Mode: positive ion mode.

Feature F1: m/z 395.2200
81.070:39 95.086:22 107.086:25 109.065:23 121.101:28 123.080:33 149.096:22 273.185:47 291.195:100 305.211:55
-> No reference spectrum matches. No confident formula. By mass alone: 149.096 C10H13O+, 123.080 C8H11O+, 121.101 C9H13+, 109.065 C7H9O+, 107.086 C8H11+, 95.086 C7H11+, 81.070 C6H9+. RT 8.8 min.

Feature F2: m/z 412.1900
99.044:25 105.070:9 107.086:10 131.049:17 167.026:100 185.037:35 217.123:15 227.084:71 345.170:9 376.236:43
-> Likely formula C21H27ClO5 ([M+NH4]+, ion C21H31ClNO5+). This scan alone may not settle the call. RT 9.1 min.
Peak assignments: m/z 227.084 C12H16ClO2+ (loss of C9H15NO3); m/z 217.123 C14H17O2+ (loss of C7H14ClNO3); m/z 185.037 C9H10ClO2+; m/z 167.026 C9H8ClO+; m/z 131.049 C9H7O+; m/z 107.086 C8H11+; m/z 105.070 C8H9+; m/z 99.044 C5H7O2+

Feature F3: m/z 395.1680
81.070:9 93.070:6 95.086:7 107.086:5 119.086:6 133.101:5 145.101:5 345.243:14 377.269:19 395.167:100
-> Likely formula C18H28O8 ([M+Na]+, ion C18H28NaO8+). This ion alone may not settle the call. RT 9.1 min.
Peak assignments: m/z 395.167 C18H28NaO8+ precursor; m/z 145.101 C11H13+; m/z 133.101 C10H13+; m/z 119.086 C9H11+; m/z 107.086 C8H11+; m/z 95.086 C7H11+; m/z 93.070 C7H9+; m/z 81.070 C6H9+

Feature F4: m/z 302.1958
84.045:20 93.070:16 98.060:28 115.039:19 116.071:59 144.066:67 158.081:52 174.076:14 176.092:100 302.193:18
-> Likely Glu-C10:0, CCCCCCCCCC(=O)NC(CCC(=O)O)C(=O)O or a close isomer (C15H27NO5, [M+H]+). Class: Carboxylic acids and derivatives. RT 8.5 min.
Peak assignments: m/z 302.193 C15H28NO5+ precursor; m/z 176.092 C7H14NO4+ (loss of C8H14O); m/z 174.076 C7H12NO4+ (loss of C8H16O); m/z 158.081 C7H12NO3+ (loss of C8H16O2); m/z 144.066 C6H10NO3+ (loss of C9H18O2); m/z 116.071 C5H10NO2+ (loss of C10H18O3); m/z 115.039 C5H7O3+ (loss of C10H21NO2); m/z 98.060 C5H8NO+; m/z 93.070 C7H9+; m/z 84.045 C4H6NO+

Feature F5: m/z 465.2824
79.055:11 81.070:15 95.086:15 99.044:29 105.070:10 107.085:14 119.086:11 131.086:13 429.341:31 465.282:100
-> Likely formula C24H42O7 ([M+Na]+, ion C24H42NaO7+). This ion alone may not settle the call. RT 8.8 min.
Peak assignments: m/z 465.282 C24H42NaO7+ precursor; m/z 131.086 C10H11+; m/z 119.086 C9H11+; m/z 107.085 C8H11+; m/z 105.070 C8H9+; m/z 99.044 C5H7O2+; m/z 95.086 C7H11+; m/z 81.070 C6H9+; m/z 79.055 C6H7+

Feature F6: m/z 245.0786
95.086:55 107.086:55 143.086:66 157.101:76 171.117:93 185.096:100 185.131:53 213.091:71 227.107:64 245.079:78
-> Ion formula probably C12H14NaO4+. RT 8.9 min.
Peak assignments: m/z 245.079 C12H14NaO4+ precursor; m/z 143.086 C11H11+ (loss of CH3NaO4); m/z 107.086 C8H11+ (loss of C4H3NaO4); m/z 95.086 C7H11+ (loss of C5H3NaO4)

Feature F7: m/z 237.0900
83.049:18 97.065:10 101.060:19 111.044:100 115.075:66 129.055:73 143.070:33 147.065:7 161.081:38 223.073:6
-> Ion formula probably C10H18ClO4+. RT 8.7 min.
Peak assignments: m/z 223.073 C9H16ClO4+ (loss of CH2); m/z 161.081 C7H13O4+ (loss of C3H5Cl); m/z 147.065 C6H11O4+ (loss of C4H7Cl); m/z 143.070 C7H11O3+ (loss of C3H7ClO); m/z 129.055 C6H9O3+ (loss of C4H9ClO); m/z 115.075 C6H11O2+ (loss of C4H7ClO2); m/z 111.044 C6H7O2+ (loss of C4H11ClO2); m/z 101.060 C5H9O2+ (loss of C5H9ClO2); m/z 97.065 C6H9O+ (loss of C4H9ClO3); m/z 83.049 C5H7O+ (loss of C5H11ClO3)

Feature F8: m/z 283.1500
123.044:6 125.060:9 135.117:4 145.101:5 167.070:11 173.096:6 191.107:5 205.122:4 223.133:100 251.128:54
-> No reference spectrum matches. No confident formula. RT 8.6 min.

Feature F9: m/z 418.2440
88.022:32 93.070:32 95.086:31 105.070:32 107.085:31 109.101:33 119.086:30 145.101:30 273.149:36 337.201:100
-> Likely formula C20H32O8 ([M+NH4]+, ion C20H36NO8+). This scan alone may not settle the call. RT 9.0 min.
Peak assignments: m/z 337.201 C19H29O5+ (loss of CH7NO3); m/z 273.149 C17H21O3+ (loss of C3H15NO5); m/z 145.101 C11H13+; m/z 119.086 C9H11+; m/z 109.101 C8H13+; m/z 107.085 C8H11+; m/z 105.070 C8H9+; m/z 95.086 C7H11+; m/z 93.070 C7H9+

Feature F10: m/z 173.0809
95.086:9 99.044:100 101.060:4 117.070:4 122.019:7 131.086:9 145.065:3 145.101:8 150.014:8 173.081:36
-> Ion formula probably C8H13O4+. RT 8.7 min.
Peak assignments: m/z 173.081 C8H13O4+ precursor; m/z 99.044 C5H7O2+ (loss of C3H6O2); m/z 95.086 C7H11+ (loss of CH2O4)

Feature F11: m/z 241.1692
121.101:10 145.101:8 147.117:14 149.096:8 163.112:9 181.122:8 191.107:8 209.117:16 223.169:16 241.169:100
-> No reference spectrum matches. No confident formula. By mass alone: 147.117 C11H15+, 145.101 C11H13+, 121.101 C9H13+. RT 8.5 min.

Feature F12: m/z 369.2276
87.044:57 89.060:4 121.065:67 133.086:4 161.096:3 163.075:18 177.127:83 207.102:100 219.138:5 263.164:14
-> Likely Cc1cc(CCC(=O)OCCOCCOCCO)cc(C(C)(C)C)c1O (C20H32O6, [M+H]+). RT 8.8 min.
Chance of each structure for C20H32O6 [M+H]+: Cc1cc(CCC(=O)OCCOCCOCCO)cc(C(C)(C)C)c1O (0.71); none of these (0.29)
Peak assignments: m/z 263.164 C16H23O3+ (loss of C4H10O3); m/z 219.138 C14H19O2+ (loss of C6H14O4); m/z 207.102 C12H15O3+ (loss of C8H18O3); m/z 177.127 C12H17O+ (loss of C8H16O5); m/z 163.075 C10H11O2+; m/z 121.065 C8H9O+; m/z 87.044 C4H7O2+

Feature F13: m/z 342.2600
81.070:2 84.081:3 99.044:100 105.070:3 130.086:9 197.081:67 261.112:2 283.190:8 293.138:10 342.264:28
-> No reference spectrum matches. No confident formula. By mass alone: 130.086 C6H12NO2+, 99.044 C5H7O2+. RT 9.0 min.

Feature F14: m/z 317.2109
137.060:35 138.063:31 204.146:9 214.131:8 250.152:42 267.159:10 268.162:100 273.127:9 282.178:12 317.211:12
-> Ion formula probably C20H29O3+. Some main peaks are unassigned, so the spectrum may be mixed. RT 9.2 min.

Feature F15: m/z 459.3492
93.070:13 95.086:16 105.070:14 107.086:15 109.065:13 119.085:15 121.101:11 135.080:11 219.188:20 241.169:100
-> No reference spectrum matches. No confident formula. By mass alone: 135.080 C9H11O+, 121.101 C9H13+, 119.085 C9H11+, 109.065 C7H9O+, 107.086 C8H11+, 105.070 C8H9+, 95.086 C7H11+, 93.070 C7H9+. RT 8.5 min.

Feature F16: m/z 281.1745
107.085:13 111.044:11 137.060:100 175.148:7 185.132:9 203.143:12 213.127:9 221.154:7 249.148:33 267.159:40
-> Likely formula C16H24O4 ([M+H]+, ion C16H25O4+). RT 9.2 min.
Peak assignments: m/z 267.159 C15H23O4+ (loss of CH2); m/z 249.148 C15H21O3+ (loss of CH4O); m/z 221.154 C14H21O2+ (loss of C2H4O2); m/z 213.127 C15H17O+ (loss of CH8O3); m/z 203.143 C14H19O+ (loss of C2H6O3); m/z 185.132 C14H17+ (loss of C2H8O4); m/z 175.148 C13H19+ (loss of C3H6O4); m/z 137.060 C8H9O2+ (loss of C8H16O2); m/z 111.044 C6H7O2+ (loss of C10H18O2); m/z 107.085 C8H11+ (loss of C8H14O4)

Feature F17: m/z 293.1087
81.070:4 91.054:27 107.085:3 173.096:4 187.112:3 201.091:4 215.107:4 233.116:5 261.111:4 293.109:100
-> Ion formula probably C19H18OP+. This scan alone may not settle the call. RT 8.5 min.

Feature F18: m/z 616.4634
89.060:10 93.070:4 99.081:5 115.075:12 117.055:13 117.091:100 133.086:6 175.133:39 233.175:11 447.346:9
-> Likely PPG (10), CC(O)COC(C)COC(C)COC(C)COC(C)COC(C)COC(C)COC(C)COC(C)COC(C)CO or a close isomer (C30H62O11, [M+NH4]+). Class: Organooxygen compounds. RT 9.1 min.
Chance of each structure for C30H62O11 [M+NH4]+: PPG (10), CC(O)COC(C)COC(C)COC(C)COC(C)COC(C)COC(C)COC(C)COC(C)COC(C)CO (0.46); CC(O)COC(C)COC(C)COC(C)COC(C)COCC(C)OCC(C)OCC(C)OCC(C)OCC(C)O (0.05); none of these (0.49)
Peak assignments: m/z 233.175 C12H25O4+; m/z 175.133 C9H19O3+; m/z 133.086 C6H13O3+; m/z 117.091 C6H13O2+; m/z 117.055 C5H9O3+; m/z 115.075 C6H11O2+; m/z 99.081 C6H11O+; m/z 93.070 C7H9+; m/z 89.060 C4H9O2+

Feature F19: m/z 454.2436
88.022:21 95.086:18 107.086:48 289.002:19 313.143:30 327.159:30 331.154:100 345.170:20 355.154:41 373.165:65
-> Likely formula C23H32O8 ([M+NH4]+, ion C23H36NO8+). RT 9.2 min.
Peak assignments: m/z 373.165 C21H25O6+ (loss of C2H11NO2); m/z 355.154 C21H23O5+ (loss of C2H13NO3); m/z 345.170 C20H25O5+ (loss of C3H11NO3); m/z 327.159 C20H23O4+ (loss of C3H13NO4); m/z 107.086 C8H11+; m/z 95.086 C7H11+

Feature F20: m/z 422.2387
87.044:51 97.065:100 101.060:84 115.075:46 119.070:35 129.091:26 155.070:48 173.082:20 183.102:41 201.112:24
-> Likely formula C19H32O9 ([M+NH4]+, ion C19H36NO9+). This scan alone may not settle the call. RT 9.1 min.
Peak assignments: m/z 201.112 C10H17O4+; m/z 183.102 C10H15O3+; m/z 173.082 C8H13O4+; m/z 155.070 C8H11O3+; m/z 129.091 C7H13O2+; m/z 119.070 C5H11O3+; m/z 115.075 C6H11O2+; m/z 101.060 C5H9O2+; m/z 97.065 C6H9O+; m/z 87.044 C4H7O2+

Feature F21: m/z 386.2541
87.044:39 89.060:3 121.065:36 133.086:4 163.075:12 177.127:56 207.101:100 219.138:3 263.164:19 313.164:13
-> Likely Cc1cc(CCC(=O)OCCOCCOCCO)cc(C(C)(C)C)c1O (C20H32O6, [M+NH4]+). Class: Benzene and substituted derivatives. RT 8.8 min.
Chance of each structure for C20H32O6 [M+NH4]+: Cc1cc(CCC(=O)OCCOCCOCCO)cc(C(C)(C)C)c1O (0.80); none of these (0.20)
Peak assignments: m/z 313.164 C16H25O6+ (loss of C4H11N); m/z 207.101 C12H15O3+ (loss of C8H21NO3); m/z 177.127 C12H17O+; m/z 163.075 C10H11O2+; m/z 121.065 C8H9O+; m/z 87.044 C4H7O2+

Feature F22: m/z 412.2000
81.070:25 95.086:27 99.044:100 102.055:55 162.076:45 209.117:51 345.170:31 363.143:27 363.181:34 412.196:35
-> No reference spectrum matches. No confident formula. By mass alone: 162.076 C6H12NO4+, 102.055 C4H8NO2+, 99.044 C5H7O2+, 95.086 C7H11+, 81.070 C6H9+. RT 8.7 min.

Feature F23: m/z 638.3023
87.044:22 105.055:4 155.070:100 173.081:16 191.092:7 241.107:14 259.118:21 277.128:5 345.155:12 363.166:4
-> Likely CC(O)CC(=O)OC(C)CC(=O)OC(C)CC(=O)OC(C)CC(=O)OC(C)CC(=O)OC(C)CC(=O)OC(C)CC(=O)O (C28H44O15, [M+NH4]+). RT 8.8 min.
Chance of each structure for C28H44O15 [M+NH4]+: CC(O)CC(=O)OC(C)CC(=O)OC(C)CC(=O)OC(C)CC(=O)OC(C)CC(=O)OC(C)CC(=O)OC(C)CC(=O)O (0.75); none of these (0.25)
Peak assignments: m/z 345.155 C16H25O8+; m/z 277.128 C12H21O7+; m/z 259.118 C12H19O6+; m/z 241.107 C12H17O5+; m/z 191.092 C8H15O5+; m/z 173.081 C8H13O4+; m/z 155.070 C8H11O3+; m/z 87.044 C4H7O2+

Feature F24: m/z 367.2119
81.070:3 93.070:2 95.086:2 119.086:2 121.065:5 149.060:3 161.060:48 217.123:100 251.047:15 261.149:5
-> Likely formula C20H30O6 ([M+H]+, ion C20H31O6+). RT 9.1 min.
Peak assignments: m/z 261.149 C16H21O3+ (loss of C4H10O3); m/z 217.123 C14H17O2+ (loss of C6H14O4); m/z 161.060 C10H9O2+; m/z 121.065 C8H9O+

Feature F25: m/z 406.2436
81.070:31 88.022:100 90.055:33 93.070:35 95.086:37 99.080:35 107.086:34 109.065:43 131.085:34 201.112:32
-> Ion formula probably C19H36NO8+. RT 9.2 min.
Peak assignments: m/z 201.112 C10H17O4+; m/z 131.085 C10H11+; m/z 109.065 C7H9O+; m/z 107.086 C8H11+; m/z 99.080 C6H11O+; m/z 95.086 C7H11+; m/z 93.070 C7H9+; m/z 90.055 C3H8NO2+; m/z 81.070 C6H9+

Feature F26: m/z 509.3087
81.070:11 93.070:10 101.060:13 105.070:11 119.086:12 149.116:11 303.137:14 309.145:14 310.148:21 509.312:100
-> Likely formula C26H46O8 ([M+Na]+, ion C26H46NaO8+). This ion alone may not settle the call. RT 8.9 min.
Peak assignments: m/z 509.312 C26H46NaO8+ precursor; m/z 119.086 C9H11+; m/z 105.070 C8H9+; m/z 101.060 C5H9O2+; m/z 93.070 C7H9+; m/z 81.070 C6H9+

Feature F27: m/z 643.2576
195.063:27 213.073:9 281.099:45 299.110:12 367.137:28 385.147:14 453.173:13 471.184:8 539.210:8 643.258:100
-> Likely CC(O)CC(=O)OC(C)CC(=O)OC(C)CC(=O)OC(C)CC(=O)OC(C)CC(=O)OC(C)CC(=O)OC(C)CC(=O)O (C28H44O15, [M+Na]+). Class: Carboxylic acids and derivatives. RT 8.8 min.
Chance of each structure for C28H44O15 [M+Na]+: CC(O)CC(=O)OC(C)CC(=O)OC(C)CC(=O)OC(C)CC(=O)OC(C)CC(=O)OC(C)CC(=O)OC(C)CC(=O)O (0.80); none of these (0.20)
Peak assignments: m/z 643.258 C28H44NaO15+ precursor; m/z 539.210 C24H36NaO12+ (loss of C4H8O3); m/z 471.184 C20H32NaO11+ (loss of C8H12O4); m/z 453.173 C20H30NaO10+ (loss of C8H14O5); m/z 385.147 C16H26NaO9+; m/z 367.137 C16H24NaO8+; m/z 299.110 C12H20NaO7+; m/z 281.099 C12H18NaO6+; m/z 213.073 C8H14NaO5+; m/z 195.063 C8H12NaO4+

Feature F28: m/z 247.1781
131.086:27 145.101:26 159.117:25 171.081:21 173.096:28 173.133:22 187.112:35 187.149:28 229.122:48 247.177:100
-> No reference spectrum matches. No confident formula. RT 8.5 min.

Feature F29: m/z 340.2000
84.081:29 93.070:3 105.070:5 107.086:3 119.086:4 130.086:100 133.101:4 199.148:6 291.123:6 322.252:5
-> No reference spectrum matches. No confident formula. By mass alone: 130.086 C6H12NO2+, 105.070 C8H9+, 84.081 C5H10N+. RT 9.0 min.

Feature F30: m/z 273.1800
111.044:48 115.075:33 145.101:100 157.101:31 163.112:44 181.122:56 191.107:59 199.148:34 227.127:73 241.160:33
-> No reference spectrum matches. Candidate ion formulas, none certain: C13H25N2O4+ (score 0.09, explains 71%). By mass alone: 115.075 C6H11O2+, 111.044 C6H7O2+. RT 9.1 min.

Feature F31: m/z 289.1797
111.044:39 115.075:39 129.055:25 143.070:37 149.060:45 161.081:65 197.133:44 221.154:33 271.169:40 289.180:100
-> Ion formula probably C18H25O3+. RT 9.0 min.
Peak assignments: m/z 289.180 C18H25O3+ precursor; m/z 271.169 C18H23O2+ (loss of H2O); m/z 221.154 C14H21O2+ (loss of C4H4O); m/z 197.133 C15H17+ (loss of C3H8O3); m/z 149.060 C9H9O2+ (loss of C9H16O); m/z 143.070 C7H11O3+ (loss of C11H14); m/z 129.055 C6H9O3+ (loss of C12H16); m/z 115.075 C6H11O2+ (loss of C12H14O); m/z 111.044 C6H7O2+ (loss of C12H18O)

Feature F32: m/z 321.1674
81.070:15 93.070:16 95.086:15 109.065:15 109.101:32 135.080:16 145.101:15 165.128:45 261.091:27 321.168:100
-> Ion formula probably C16H26NaO5+. This scan alone may not settle the call. RT 9.3 min.
Peak assignments: m/z 321.168 C16H26NaO5+ precursor; m/z 165.128 C11H17O+ (loss of C5H9NaO4); m/z 145.101 C11H13+ (loss of C5H13NaO5); m/z 135.080 C9H11O+ (loss of C7H15NaO4); m/z 109.101 C8H13+; m/z 109.065 C7H9O+; m/z 95.086 C7H11+; m/z 93.070 C7H9+; m/z 81.070 C6H9+

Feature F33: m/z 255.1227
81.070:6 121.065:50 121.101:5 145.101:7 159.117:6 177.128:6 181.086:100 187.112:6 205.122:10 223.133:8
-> Likely formula C13H18O5 ([M+H]+, ion C13H19O5+). RT 9.1 min.
Chance of each structure for C13H18O5 [M+H]+: COC(=O)CCc1cc(C)c(CCC(=O)OC)o1 (0.16); none of these (0.84)
Peak assignments: m/z 181.086 C10H13O3+ (loss of C3H6O2); m/z 177.128 C12H17O+ (loss of CH2O4); m/z 159.117 C12H15+ (loss of CH4O5); m/z 145.101 C11H13+ (loss of C2H6O5); m/z 121.101 C9H13+ (loss of C4H6O5); m/z 121.065 C8H9O+ (loss of C5H10O4); m/z 81.070 C6H9+ (loss of C7H10O5)

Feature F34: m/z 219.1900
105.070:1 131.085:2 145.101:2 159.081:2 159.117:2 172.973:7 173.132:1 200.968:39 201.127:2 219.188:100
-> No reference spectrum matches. No confident formula. RT 8.7 min.

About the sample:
Source given for the study: environmental samples
Acquired on: Q Exactive
Extract: solid-phase extraction (PPL)
Setting: coral reef, Moorea
Material: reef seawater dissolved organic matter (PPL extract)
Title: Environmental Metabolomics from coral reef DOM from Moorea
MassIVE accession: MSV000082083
